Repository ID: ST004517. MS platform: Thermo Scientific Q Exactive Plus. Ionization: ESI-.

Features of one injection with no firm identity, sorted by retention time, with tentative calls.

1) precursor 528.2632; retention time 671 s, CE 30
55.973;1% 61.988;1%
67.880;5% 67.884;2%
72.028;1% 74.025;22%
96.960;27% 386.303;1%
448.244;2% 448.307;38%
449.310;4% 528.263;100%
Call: Tentatively CC(CCC(=O)NCC(=O)O)C1CCC2C3C(O)CC4CC(OS(=O)(=O)O)CCC4(C)C3CCC12C or a related isomer (C26H43NO8S, [M-H]-). Likely class: Steroids and steroid derivatives. Confidence 0.51.
Ranked candidates for C26H43NO8S [M-H]-: CC(CCC(=O)NCC(=O)O)C1CCC2C3C(O)CC4CC(OS(=O)(=O)O)CCC4(C)C3CCC12C (15%); glycochenodeoxycholic acid 7-sulfate, CC(CCC(=O)NCC(=O)O)C1CCC2C3C(OS(=O)(=O)O)CC4CC(O)CCC4(C)C3CCC12C (12%); glycodeoxycholic acid 3-sulfate, CC(CCC(=O)NCC(=O)O)C1CCC2C3CCC4CC(OS(=O)(=O)O)CCC4(C)C3CC(O)C12C (5%); none of these (68%)
Peak formulas, by exact mass: m/z 528.263 C26H42NO8S- (precursor); m/z 448.307 C26H42NO5- loss of SO3; m/z 96.960 HO4S-; m/z 74.025 C2H4NO2-

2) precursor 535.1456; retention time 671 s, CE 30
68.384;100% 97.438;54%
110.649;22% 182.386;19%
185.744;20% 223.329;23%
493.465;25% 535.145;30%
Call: Ion formula probably C25H27O13-. A better scan would help confirm this. Much of the strong signal is not assigned to this ion.

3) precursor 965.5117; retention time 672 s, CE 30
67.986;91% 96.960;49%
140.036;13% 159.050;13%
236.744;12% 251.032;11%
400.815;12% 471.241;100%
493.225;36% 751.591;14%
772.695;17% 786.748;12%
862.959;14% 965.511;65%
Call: Ion formula probably C42H83N2O18P2-. Another ion of the same compound would help confirm this.

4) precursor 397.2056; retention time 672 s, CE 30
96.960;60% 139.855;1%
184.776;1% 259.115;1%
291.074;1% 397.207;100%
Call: Formula candidates: C21H33O5S- (score 0.88, explains 71%). Top candidate: [M-H]- of C21H34O5S. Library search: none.

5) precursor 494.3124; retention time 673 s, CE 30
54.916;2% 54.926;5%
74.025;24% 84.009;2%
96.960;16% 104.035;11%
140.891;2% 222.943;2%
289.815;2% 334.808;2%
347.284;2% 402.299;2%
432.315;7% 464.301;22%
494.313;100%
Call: Likely Ser-CA, CC(CCC(=O)NC(CO)C(=O)O)C1CCC2C3C(O)CC4CC(O)CCC4(C)C3CC(O)C12C or a close isomer (C27H45NO7, [M-H]-). Likely class: Steroids and steroid derivatives. Confidence 0.80.
Peak formulas, by exact mass: m/z 494.313 C27H44NO7- (precursor); m/z 464.301 C26H42NO6- loss of CH2O; m/z 104.035 C3H6NO3-; m/z 84.009 C3H2NO2-; m/z 74.025 C2H4NO2-

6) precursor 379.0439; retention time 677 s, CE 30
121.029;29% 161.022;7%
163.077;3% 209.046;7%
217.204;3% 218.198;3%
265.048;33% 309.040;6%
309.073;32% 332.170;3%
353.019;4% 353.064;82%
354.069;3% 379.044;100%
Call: The ion is C18H12NaO8-. Another ion of the same compound would help confirm this.

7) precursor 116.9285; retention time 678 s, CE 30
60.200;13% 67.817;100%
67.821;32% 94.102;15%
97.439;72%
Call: Reads as inorganic or metal-containing ion. A better scan would help confirm this. Confidence 0.78.

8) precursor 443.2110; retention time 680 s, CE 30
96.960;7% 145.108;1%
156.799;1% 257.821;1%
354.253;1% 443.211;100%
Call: Formula candidates: C22H35O7S- (score 0.09, explains 40%). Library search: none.

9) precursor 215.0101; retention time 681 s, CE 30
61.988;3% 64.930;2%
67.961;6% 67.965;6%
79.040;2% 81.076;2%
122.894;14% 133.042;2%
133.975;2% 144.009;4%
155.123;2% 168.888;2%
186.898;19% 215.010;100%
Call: Reads as inorganic or metal-containing ion. Confidence 0.80.

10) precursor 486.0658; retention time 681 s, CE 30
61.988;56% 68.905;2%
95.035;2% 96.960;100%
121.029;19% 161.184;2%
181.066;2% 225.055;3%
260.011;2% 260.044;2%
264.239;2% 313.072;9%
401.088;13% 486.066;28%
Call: Formula candidates: C18H20N3O9S2- (score 0.13, explains 90%). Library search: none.

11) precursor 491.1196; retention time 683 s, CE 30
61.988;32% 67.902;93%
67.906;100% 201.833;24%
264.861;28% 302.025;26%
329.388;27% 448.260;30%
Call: The ion is C23H23O12-. A better scan would help confirm this. Much of the strong signal is not assigned to this ion.

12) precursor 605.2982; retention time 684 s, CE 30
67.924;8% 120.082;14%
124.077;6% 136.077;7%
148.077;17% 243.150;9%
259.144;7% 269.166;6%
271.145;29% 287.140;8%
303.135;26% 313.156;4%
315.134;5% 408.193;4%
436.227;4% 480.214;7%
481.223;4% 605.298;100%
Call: Formula candidates: C33H41N4O7- (score 0.26, explains 95%). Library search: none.

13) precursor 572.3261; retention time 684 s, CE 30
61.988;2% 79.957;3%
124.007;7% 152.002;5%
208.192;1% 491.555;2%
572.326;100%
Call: Formula candidates: C29H50NO8S- (score 0.26, explains 77%). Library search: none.

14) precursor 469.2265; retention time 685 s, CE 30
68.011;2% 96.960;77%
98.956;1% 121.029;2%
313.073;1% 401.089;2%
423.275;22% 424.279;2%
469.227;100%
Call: Likely formula C24H38O7S ([M-H]-, ion C24H37O7S-). Confidence 0.89.
Peak formulas, by exact mass: m/z 469.227 C24H37O7S- (precursor); m/z 96.960 HO4S-

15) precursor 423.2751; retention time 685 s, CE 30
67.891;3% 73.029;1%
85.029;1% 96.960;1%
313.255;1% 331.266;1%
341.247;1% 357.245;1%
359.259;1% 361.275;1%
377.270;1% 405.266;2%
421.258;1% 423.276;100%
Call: The ion is C24H39O6-. Confidence 1.00.
Peak formulas, by exact mass: m/z 423.276 C24H39O6- (precursor); m/z 405.266 C24H37O5- loss of H2O; m/z 377.270 C23H37O4- loss of CH2O2; m/z 361.275 C23H37O3- loss of CH2O3; m/z 359.259 C23H35O3- loss of CH2O2 + H2O; m/z 357.245 C23H33O3- loss of CH6O3; m/z 85.029 C4H5O2-; m/z 73.029 C3H5O2-

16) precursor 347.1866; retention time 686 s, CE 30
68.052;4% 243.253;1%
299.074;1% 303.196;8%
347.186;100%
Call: Likely formula C20H28O5 ([M-H]-, ion C20H27O5-). Confidence 0.88.
Peak formulas, by exact mass: m/z 347.186 C20H27O5- (precursor); m/z 303.196 C19H27O3- loss of CO2

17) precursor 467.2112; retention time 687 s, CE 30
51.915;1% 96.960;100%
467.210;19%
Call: Likely formula C24H36O7S ([M-H]-, ion C24H35O7S-). Likely class: Steroids and steroid derivatives. A better scan would help confirm this. Confidence 0.76.
Peak formulas, by exact mass: m/z 467.210 C24H35O7S- (precursor); m/z 96.960 HO4S-

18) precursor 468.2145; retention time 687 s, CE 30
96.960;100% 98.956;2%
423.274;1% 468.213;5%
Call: Likely formula C24H36O7S ([M-H]-, ion C24H35O7S-). Likely class: Steroids and steroid derivatives. The selected precursor is its M+1 isotope peak. Confidence 0.76.

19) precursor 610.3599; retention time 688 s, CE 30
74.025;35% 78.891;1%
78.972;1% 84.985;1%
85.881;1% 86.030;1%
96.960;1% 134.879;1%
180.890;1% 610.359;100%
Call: Likely formula C32H53NO10 ([M-H]-, ion C32H52NO10-). Confidence 0.74.
Ranked candidates for C32H53NO10 [M-H]-: CC(CCC(=O)NCC(=O)O)C1CCC2C3CCC4CC(OC5OC(CO)C(O)C(O)C5O)CCC4(C)C3CC(O)C12C (42%); CC(CCC(=O)NCC(=O)O)C1CCC2C3C(O)CC4CC(OC5OC(CO)C(O)C(O)C5O)CCC4(C)C3CCC12C (in silico) (4%); none of these (54%)
Peak formulas, by exact mass: m/z 610.359 C32H52NO10- (precursor); m/z 74.025 C2H4NO2-

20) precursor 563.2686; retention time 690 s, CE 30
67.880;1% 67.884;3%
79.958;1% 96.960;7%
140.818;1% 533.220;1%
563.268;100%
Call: Ion formula probably C30H43O8S-. Confidence 0.51.
Peak formulas, by exact mass: m/z 563.268 C30H43O8S- (precursor); m/z 533.220 C28H37O8S- loss of C2H6; m/z 96.960 HO4S-

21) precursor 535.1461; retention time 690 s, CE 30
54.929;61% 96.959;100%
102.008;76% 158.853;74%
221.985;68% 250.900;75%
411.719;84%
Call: Ion formula probably C25H27O13-. A better scan would help confirm this.

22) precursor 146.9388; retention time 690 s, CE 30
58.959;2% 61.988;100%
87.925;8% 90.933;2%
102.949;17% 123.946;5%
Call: Reads as inorganic or metal-containing ion. Confidence 0.80. The spectrum may be mixed.

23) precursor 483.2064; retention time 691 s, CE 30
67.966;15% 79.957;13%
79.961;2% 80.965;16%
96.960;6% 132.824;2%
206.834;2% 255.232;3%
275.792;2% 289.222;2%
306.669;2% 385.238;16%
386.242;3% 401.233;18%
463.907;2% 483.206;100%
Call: Ion formula probably C24H35O8S-. Confidence 0.67.
Peak formulas, by exact mass: m/z 483.206 C24H35O8S- (precursor); m/z 401.233 C24H33O5- loss of H2O3S; m/z 385.238 C24H33O4- loss of H2O4S; m/z 96.960 HO4S-; m/z 80.965 HO3S-

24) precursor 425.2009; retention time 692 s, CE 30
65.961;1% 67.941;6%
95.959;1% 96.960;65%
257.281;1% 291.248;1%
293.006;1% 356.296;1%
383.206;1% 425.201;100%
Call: Ion formula probably C22H33O6S-. Confidence 0.68.
Ranked candidates for C22H34O6S [M-H]-: CC(OS(=O)(=O)O)C1CCC2C3CCC4CC(C(=O)O)=CCC4(C)C3CCC12C (16%); none of these (84%)
Peak formulas, by exact mass: m/z 425.201 C22H33O6S- (precursor); m/z 96.960 HO4S-

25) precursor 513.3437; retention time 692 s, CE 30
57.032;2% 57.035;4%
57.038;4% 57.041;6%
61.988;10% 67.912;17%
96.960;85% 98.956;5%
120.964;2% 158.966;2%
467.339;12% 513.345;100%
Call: The ion is C28H49O8-. A better scan would help confirm this.
